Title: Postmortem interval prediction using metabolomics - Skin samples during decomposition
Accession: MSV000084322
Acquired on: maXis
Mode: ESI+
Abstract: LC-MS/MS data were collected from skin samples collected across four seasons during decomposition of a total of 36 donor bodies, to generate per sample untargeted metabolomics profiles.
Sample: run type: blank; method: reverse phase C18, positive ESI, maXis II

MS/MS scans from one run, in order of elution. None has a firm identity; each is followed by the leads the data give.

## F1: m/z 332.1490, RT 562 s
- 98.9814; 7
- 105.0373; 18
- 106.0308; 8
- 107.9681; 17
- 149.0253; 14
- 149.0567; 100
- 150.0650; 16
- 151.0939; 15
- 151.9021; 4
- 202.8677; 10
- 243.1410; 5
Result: The ion is C18H22NO5+. A better scan would help confirm this. Some main peaks are unassigned, so the spectrum may be mixed.

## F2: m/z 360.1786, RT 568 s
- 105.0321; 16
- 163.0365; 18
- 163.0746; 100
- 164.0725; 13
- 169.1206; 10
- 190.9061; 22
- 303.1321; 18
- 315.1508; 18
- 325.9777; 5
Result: The ion is C20H26NO5+. A better scan would help confirm this. Estimated probability 0.95.
Structure candidates for C20H22O5 [M+NH4]+, most likely first: 0.22 Di(propylene glycol) dibenzoate, CC(COCC(C)OC(=O)c1ccccc1)OC(=O)c1ccccc1 | 0.78 something else
Peaks: 169.1206 C10H17O2+ | 164.0725 C9H10NO2+ | 163.0746 C10H11O2+ | 105.0321 C7H5O+

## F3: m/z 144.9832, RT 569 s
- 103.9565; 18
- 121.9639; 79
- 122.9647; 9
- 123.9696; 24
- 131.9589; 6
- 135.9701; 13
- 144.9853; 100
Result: Likely inorganic or metal-containing ion. Estimated probability 0.80.

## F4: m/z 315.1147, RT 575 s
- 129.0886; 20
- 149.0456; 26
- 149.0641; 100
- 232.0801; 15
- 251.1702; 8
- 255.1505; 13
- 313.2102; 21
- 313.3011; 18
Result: Candidate ion formulas, none certain: C17H19N2O2S+ (score 0.42, explains 58%).

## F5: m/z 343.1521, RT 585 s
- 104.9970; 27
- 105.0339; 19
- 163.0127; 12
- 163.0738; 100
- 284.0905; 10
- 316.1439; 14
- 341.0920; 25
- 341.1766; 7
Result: [M+H]+ of C20H22O5, probably Di(propylene glycol) dibenzoate, CC(COCC(C)OC(=O)c1ccccc1)OC(=O)c1ccccc1. Estimated probability 0.81.
Structure candidates for C20H22O5 [M+H]+, most likely first: 0.81 Di(propylene glycol) dibenzoate, CC(COCC(C)OC(=O)c1ccccc1)OC(=O)c1ccccc1 | 0.19 something else
Peaks: 163.0738 C10H11O2+ (*CC(C)OC(=O)c1ccccc1) | 105.0339 C7H5O+ benzoyl

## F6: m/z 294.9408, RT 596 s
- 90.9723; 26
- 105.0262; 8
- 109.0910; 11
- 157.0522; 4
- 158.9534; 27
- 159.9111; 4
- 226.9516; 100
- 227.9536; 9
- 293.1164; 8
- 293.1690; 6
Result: Likely inorganic or metal-containing ion. Estimated probability 0.80.

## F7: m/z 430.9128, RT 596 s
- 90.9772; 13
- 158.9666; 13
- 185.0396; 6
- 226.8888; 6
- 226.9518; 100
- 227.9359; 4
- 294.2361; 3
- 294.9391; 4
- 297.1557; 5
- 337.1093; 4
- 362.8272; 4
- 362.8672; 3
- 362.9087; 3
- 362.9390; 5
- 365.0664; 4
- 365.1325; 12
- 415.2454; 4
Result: Likely inorganic or metal-containing ion. Estimated probability 0.80.

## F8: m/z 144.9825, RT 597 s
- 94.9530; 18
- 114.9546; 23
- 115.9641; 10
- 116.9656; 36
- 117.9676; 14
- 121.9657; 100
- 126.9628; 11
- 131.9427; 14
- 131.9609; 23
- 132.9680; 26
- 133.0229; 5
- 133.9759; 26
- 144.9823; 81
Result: Tentative composition C5H2N2NaS+. A better scan would help confirm this. Some main peaks are unassigned, so the spectrum may be mixed.

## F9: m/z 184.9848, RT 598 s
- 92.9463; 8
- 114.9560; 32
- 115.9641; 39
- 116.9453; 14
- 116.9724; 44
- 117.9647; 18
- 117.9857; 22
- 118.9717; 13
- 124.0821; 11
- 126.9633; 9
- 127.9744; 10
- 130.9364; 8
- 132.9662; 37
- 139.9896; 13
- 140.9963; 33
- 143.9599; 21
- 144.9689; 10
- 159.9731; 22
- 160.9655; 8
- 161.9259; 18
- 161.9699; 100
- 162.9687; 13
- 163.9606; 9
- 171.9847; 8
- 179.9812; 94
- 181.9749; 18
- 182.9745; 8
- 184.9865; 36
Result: Likely inorganic or metal-containing ion. A better scan would help confirm this. Estimated probability 0.78.

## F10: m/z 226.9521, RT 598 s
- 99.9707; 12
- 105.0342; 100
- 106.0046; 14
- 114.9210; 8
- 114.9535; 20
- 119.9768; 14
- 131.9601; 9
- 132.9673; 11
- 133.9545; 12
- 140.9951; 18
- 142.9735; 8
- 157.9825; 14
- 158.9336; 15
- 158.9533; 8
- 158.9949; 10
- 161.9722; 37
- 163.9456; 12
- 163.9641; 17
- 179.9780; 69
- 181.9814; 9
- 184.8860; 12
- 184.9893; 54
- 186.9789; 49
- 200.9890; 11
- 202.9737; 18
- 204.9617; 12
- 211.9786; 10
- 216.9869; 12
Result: Likely inorganic or metal-containing ion. A better scan would help confirm this. Estimated probability 0.78.

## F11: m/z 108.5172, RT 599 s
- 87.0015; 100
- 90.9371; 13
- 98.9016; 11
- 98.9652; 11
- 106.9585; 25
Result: Likely inorganic or metal-containing ion. A better scan would help confirm this. Estimated probability 0.78.

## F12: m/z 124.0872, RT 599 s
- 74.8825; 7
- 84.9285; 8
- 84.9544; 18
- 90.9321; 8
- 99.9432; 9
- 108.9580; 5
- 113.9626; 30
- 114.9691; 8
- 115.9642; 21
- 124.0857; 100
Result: Tentative composition C6H10N3+. A better scan would help confirm this.

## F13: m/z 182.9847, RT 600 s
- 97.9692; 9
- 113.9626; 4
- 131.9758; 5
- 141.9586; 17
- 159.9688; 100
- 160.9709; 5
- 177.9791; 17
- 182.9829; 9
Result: Likely inorganic or metal-containing ion. Estimated probability 0.80.

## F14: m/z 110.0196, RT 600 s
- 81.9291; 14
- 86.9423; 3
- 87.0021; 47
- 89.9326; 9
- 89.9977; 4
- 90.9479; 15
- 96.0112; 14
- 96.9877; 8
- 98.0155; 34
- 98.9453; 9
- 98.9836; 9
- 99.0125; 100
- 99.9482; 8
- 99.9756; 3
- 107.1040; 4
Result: Probably not a sample metabolite as such: magnesium adduct ion, MgC2H7O2Na+. A better scan would help confirm this. Estimated probability 0.80.
